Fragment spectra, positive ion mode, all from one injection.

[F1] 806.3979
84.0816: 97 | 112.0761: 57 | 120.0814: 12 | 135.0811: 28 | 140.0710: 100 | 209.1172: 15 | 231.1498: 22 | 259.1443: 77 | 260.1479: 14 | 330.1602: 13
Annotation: Small ions: 140.0710 C7H10NO2+, 135.0811 C9H11O+, 120.0814 C8H10N+, 112.0761 C6H10NO+, 84.0816 C5H10N+. No formula scored well. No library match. Retention 7.8 min.

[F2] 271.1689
73.0658: 43 "C4H9O+" | 101.0605: 100 "C5H9O2+" | 111.0445: 58 "C6H7O2+" | 121.1017: 72 "C9H13+" | 129.0915: 38 "C7H13O2+" | 143.0857: 49 "C11H11+" | 155.0141: 77 | 171.0654: 49 | 173.0250: 37 | 235.1482: 62 "C18H19+ loss of 2 H2O"
Annotation: Likely formula C18H22O2 ([M+H]+, ion C18H23O2+). Estimated probability 0.85. Retention 7.9 min.

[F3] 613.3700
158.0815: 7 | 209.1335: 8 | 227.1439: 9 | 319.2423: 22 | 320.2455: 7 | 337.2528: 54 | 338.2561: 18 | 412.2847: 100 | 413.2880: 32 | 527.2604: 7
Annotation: Small ions: 158.0815 C7H12NO3+. No formula scored well. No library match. Retention 7.8 min.

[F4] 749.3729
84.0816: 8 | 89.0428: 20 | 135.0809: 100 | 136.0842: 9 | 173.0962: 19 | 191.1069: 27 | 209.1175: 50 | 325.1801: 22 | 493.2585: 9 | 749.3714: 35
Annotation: Small ions: 135.0809 C9H11O+, 84.0816 C5H10N+. No formula scored well. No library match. Retention 7.8 min.

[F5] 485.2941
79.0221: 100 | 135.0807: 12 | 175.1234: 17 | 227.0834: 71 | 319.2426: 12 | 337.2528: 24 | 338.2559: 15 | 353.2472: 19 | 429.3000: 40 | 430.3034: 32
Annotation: Small ions: 135.0807 C9H11O+. No formula scored well. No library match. Retention 8.0 min.

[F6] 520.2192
76.0403: 22 "C2H6NO2+" | 172.0607: 41 "C7H10NO4+" | 185.1328: 25 "C14H17+" | 196.0609: 100 "C9H10NO4+" | 214.0714: 35 "C9H12NO5+" | 253.0680: 38 | 319.2426: 26 | 337.2526: 47 | 338.2560: 25 | 412.2843: 36
Annotation: Best ion formula, uncertain: C26H34NO10+. A better scan would help confirm this. Estimated probability 0.74. Retention 7.5 min.

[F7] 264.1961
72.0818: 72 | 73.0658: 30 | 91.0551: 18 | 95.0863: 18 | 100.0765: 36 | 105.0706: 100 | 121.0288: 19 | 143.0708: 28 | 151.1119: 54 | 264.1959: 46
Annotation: Small ions: 105.0706 C8H9+, 100.0765 C5H10NO+, 95.0863 C7H11+, 91.0551 C7H7+. No formula scored well. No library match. Retention 7.8 min.

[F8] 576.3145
89.0428: 15 | 135.0809: 44 "C9H11O+" | 173.0965: 11 "C12H13O+" | 191.1069: 11 "C12H15O2+" | 319.0865: 16 | 321.0836: 13 "C13H16NNaO7+•" | 470.2878: 100 "C26H41NNaO5+" | 471.2912: 33 | 486.2536: 7 | 558.3046: 8 "C29H45NNaO8+ loss of H2O"
Annotation: Best ion formula, uncertain: C29H47NNaO9+. This ion alone may not settle the call. Estimated probability 0.72. Retention 7.5 min.

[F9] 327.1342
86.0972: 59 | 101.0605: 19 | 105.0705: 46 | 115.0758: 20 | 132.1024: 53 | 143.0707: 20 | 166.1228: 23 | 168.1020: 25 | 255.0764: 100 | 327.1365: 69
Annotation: Small ions: 132.1024 C6H14NO2+, 115.0758 C6H11O2+, 105.0705 C8H9+, 101.0605 C5H9O2+, 86.0972 C5H12N+. Tentative formulas, best first: C18H19N2O4+ (84% of fragment height). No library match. Retention 7.8 min.

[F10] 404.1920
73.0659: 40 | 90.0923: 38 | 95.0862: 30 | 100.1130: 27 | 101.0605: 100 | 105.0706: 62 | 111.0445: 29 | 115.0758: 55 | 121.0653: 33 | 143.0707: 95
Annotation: Tentative formulas, best first: C18H30NO9+ (90% of fragment height). Under C18H30NO9+: main product ions: 121.0653 C8H9O+, 115.0758 C6H11O2+, 111.0445 C6H7O2+, 105.0706 C8H9+, 101.0605 C5H9O2+, 95.0862 C7H11+, 73.0659 C4H9O+. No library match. Retention 7.6 min.

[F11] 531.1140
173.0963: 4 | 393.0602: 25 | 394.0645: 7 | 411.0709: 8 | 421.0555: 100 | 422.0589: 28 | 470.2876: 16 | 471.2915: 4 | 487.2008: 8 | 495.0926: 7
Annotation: No formula scored well. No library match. Retention 7.5 min.

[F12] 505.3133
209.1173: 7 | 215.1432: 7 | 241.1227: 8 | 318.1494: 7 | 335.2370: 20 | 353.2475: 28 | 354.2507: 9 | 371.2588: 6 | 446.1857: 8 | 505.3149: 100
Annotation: No formula scored well. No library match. Retention 8.0 min.

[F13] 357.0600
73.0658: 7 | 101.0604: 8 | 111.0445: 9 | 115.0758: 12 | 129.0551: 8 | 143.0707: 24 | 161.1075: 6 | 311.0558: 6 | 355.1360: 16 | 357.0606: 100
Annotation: Best ion formula, uncertain: C18H13O8+. Retention 7.4 min.

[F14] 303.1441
73.0658: 18 "C4H9O+" | 87.0449: 16 "C4H7O2+" | 87.0813: 77 "C5H11O+" | 101.0604: 25 "C5H9O2+" | 105.0705: 18 "C8H9+" | 111.0446: 78 "C6H7O2+" | 129.0552: 100 "C6H9O3+" | 130.0503: 13 | 143.0708: 16 | 171.0653: 90 "C8H11O4+"
Annotation: Likely formula C14H22O7 ([M+H]+, ion C14H23O7+). This ion alone may not settle the call. Estimated probability 0.82. Retention 7.8 min.

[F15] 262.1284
69.0709: 21 "C5H9+" | 71.0865: 20 "C5H11+" | 73.0658: 26 "C4H9O+" | 86.0609: 29 | 91.0550: 14 "C7H7+" | 101.0604: 13 "C5H9O2+" | 114.0555: 12 | 120.0813: 100 | 143.0707: 19 | 262.1253: 12
Annotation: Best ion formula, uncertain: C11H20NO6+. This ion alone may not settle the call. Estimated probability 0.53. Retention 7.5 min.

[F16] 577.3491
135.0809: 20 "C9H11O+" | 173.0964: 18 "C12H13O+" | 209.1172: 14 "C12H17O3+" | 209.1319: 13 | 227.1432: 13 "C16H19O+" | 319.2424: 22 "C24H31+" | 337.2525: 44 "C24H33O+" | 412.2844: 41 "C26H38NO3+" | 470.2879: 100 "C25H42O8+•" | 471.2914: 35
Annotation: Best ion formula, uncertain: C31H49N2O8+. Class: Steroids and steroid derivatives. Estimated probability 0.80. Retention 7.8 min.

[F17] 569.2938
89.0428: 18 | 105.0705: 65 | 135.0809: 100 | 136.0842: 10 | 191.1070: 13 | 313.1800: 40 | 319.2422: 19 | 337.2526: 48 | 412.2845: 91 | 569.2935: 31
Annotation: Small ions: 135.0809 C9H11O+, 105.0705 C8H9+. No formula scored well. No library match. Retention 7.9 min.

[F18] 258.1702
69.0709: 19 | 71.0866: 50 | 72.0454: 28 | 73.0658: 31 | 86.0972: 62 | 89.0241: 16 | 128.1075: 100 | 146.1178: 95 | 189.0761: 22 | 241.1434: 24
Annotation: Tentative formulas, best first: C13H24NO4+ (61% of fragment height). Under C13H24NO4+: main product ions: 241.1434 C13H21O4+, 146.1178 C7H16NO2+, 128.1075 C7H14NO+, 89.0241 C3H5O3+, 86.0972 C5H12N+, 73.0658 C4H9O+, 72.0454 C3H6NO+, 71.0866 C5H11+, 69.0709 C5H9+. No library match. Retention 7.6 min.

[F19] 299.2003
73.0658: 53 "C4H9O+" | 83.0864: 20 "C6H11+" | 101.0605: 46 "C5H9O2+" | 105.0706: 29 "C8H9+" | 115.0758: 44 "C6H11O2+" | 141.0912: 27 "C8H13O2+" | 143.0707: 100 | 225.1642: 28 "C17H21+ loss of C3H6O2" | 253.1951: 47 "C19H25+ loss of CH2O2" | 299.2011: 83 "C20H27O2+ (precursor)"
Annotation: Best ion formula, uncertain: C20H27O2+. Estimated probability 0.79. Retention 8.0 min.

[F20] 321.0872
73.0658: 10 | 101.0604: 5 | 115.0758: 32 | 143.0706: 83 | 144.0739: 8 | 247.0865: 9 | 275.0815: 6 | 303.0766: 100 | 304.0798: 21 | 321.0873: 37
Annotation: Best ion formula, uncertain: C18H13N2O4+. Retention 7.8 min.

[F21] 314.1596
73.0658: 12 "C4H9O+" | 101.0604: 6 "C5H9O2+" | 115.0758: 15 "C6H11O2+" | 135.0808: 10 "C9H11O+" | 137.0601: 7 "C8H9O2+" | 143.0706: 100 | 144.0740: 8 | 165.0912: 13 "C10H13O2+" | 249.1120: 10 "C14H17O4+ loss of CH7NO2" | 269.1540: 5
Annotation: Likely formula C15H20O6 ([M+NH4]+, ion C15H24NO6+). Estimated probability 0.76. Retention 7.5 min.

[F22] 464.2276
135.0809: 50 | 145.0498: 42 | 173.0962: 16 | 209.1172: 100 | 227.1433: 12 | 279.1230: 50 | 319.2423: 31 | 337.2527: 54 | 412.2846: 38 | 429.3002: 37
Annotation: Small ions: 135.0809 C9H11O+. No formula scored well. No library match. Retention 7.9 min.

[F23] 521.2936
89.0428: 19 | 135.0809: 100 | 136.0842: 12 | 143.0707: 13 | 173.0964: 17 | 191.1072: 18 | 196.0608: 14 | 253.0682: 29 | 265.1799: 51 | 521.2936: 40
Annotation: Small ions: 135.0809 C9H11O+. No formula scored well. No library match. Retention 7.6 min.

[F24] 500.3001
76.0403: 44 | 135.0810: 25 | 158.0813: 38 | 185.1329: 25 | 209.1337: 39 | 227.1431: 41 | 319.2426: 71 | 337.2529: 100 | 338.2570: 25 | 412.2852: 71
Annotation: Small ions: 135.0810 C9H11O+. No formula scored well. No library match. Retention 7.4 min.

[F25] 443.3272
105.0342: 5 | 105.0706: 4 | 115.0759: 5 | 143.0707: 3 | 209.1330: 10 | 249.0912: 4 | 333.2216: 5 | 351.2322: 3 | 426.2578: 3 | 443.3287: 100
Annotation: Small ions: 115.0759 C6H11O2+, 105.0706 C8H9+. Tentative formulas, best first: C27H43N2O3+ (77% of fragment height). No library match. Retention 7.6 min.

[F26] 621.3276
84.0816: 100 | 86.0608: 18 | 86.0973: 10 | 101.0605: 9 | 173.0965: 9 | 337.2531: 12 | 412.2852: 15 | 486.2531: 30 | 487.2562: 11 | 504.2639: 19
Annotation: Small ions: 101.0605 C5H9O2+, 86.0973 C5H12N+, 86.0608 C4H8NO+, 84.0816 C5H10N+. No formula scored well. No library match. Retention 7.5 min.

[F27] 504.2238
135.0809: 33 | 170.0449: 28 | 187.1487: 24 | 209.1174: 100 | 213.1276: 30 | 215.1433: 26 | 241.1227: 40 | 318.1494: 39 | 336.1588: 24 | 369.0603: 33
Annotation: Small ions: 135.0809 C9H11O+. Tentative formulas, best first: C26H34NO9+ (88% of fragment height). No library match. Retention 7.6 min.

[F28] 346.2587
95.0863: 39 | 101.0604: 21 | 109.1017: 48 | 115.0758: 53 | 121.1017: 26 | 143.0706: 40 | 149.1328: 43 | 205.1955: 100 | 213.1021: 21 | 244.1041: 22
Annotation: Tentative formulas, best first: C18H36NO5+ (82% of fragment height). Under C18H36NO5+: fragments: 205.1955 C15H25+, 149.1328 C11H17+, 121.1017 C9H13+, 115.0758 C6H11O2+, 109.1017 C8H13+, 101.0604 C5H9O2+, 95.0863 C7H11+. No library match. Retention 7.5 min.

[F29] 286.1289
73.0658: 16 "C4H9O+" | 83.0500: 9 "C5H7O+" | 101.0605: 10 "C5H9O2+" | 109.0290: 20 "C6H5O2+" | 115.0759: 22 "C6H11O2+" | 127.0395: 100 "C6H7O3+" | 128.0428: 7 | 143.0707: 99 | 144.0737: 9 | 212.1002: 8
Annotation: Likely formula C13H16O6 ([M+NH4]+, ion C13H20NO6+). Estimated probability 0.88. Retention 7.6 min.

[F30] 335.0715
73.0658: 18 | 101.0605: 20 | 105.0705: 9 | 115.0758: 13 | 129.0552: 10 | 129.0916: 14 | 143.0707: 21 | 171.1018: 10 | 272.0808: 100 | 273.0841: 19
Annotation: Small ions: 129.0916 C7H13O2+, 129.0552 C6H9O3+, 115.0758 C6H11O2+, 105.0705 C8H9+, 101.0605 C5H9O2+. No formula scored well. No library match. Retention 7.7 min.

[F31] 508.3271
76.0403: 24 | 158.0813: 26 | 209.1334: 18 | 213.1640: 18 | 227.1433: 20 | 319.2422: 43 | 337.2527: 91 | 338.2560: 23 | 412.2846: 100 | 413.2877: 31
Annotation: Likely formula C28H45NO7 ([M+H]+, ion C28H46NO7+). Retention 7.5 min.

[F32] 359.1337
73.0658: 34 "C4H9O+" | 83.0501: 7 "C5H7O+" | 101.0605: 29 "C5H9O2+" | 105.0705: 9 "C8H9+" | 111.0445: 43 "C6H7O2+" | 115.0758: 30 "C6H11O2+" | 129.0551: 37 "C6H9O3+" | 143.0706: 100 | 144.0736: 7 | 171.0653: 23 "C8H11O4+"
Annotation: Best ion formula, uncertain: C16H23O9+. This spectrum alone may not be enough to confirm it. Estimated probability 0.71. Retention 7.5 min.

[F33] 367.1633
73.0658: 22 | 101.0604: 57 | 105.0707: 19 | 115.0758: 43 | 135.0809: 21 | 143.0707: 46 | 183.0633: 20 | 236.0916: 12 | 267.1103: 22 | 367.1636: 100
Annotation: Small ions: 135.0809 C9H11O+, 115.0758 C6H11O2+, 105.0707 C8H9+, 101.0604 C5H9O2+. No formula scored well. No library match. Retention 7.9 min.

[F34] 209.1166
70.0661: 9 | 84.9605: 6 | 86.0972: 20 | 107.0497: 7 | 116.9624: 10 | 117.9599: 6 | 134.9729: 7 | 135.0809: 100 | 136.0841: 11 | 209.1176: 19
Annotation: Small ions: 135.0809 C9H11O+, 107.0497 C7H7O+, 86.0972 C5H12N+. No formula scored well. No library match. Retention 7.4 min.

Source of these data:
Organism: Fusarium fujikuroi
MS platform: Q Exactive
Material: culture extract
Treatment: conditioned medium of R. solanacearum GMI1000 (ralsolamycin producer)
Medium: high-nitrogen ICI medium (60 mM NH4NO3)
Dataset: Fusarium
Keywords: Co-Culture 10% ICI 100% ICI
